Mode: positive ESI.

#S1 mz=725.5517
- dominant (20-100%): 146.981 542.487 543.490 666.483 [C36H70NNaO6P+] 667.480 [C35H69N2NaO6P+] 722.512 723.525 725.559 [C39H79N2NaO6P+ (precursor)]
- intermediate (5-20%): 184.074 220.164 369.346 389.223 391.257 415.239 445.249 502.499 544.489 668.468
ID: Best ion formula, uncertain: C39H79N2NaO6P+. Eluted at 8.6 min.

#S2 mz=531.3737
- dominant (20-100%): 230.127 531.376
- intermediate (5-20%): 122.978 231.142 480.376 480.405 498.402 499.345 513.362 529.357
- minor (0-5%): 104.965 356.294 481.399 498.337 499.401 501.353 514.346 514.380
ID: Neutral losses: H2O to 513.362, CH4O to 499.345. Eluted at 8.5 min.

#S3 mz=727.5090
- dominant (20-100%): 542.489 666.483 725.489 727.509 [C42H72NaO8+ (precursor)]
- intermediate (5-20%): 146.981 397.239 [C25H33O4+] 415.243 543.494 667.488 [C40H68NaO6+] 724.488
- minor (0-5%): 184.073 389.227 391.236 415.171 [C21H28NaO7+] 416.242 445.254 471.268 [C26H40NaO6+] 723.475
ID: Best ion formula, uncertain: C42H72NaO8+. This ion alone may not settle the call. Eluted at 8.5 min.

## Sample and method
Source given for the study: animalia
MS platform: maXis
Preparation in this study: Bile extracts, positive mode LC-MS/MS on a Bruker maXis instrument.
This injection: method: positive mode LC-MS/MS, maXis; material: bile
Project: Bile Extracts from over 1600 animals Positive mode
Tags: Bile Acids, Animals, Bile Salts
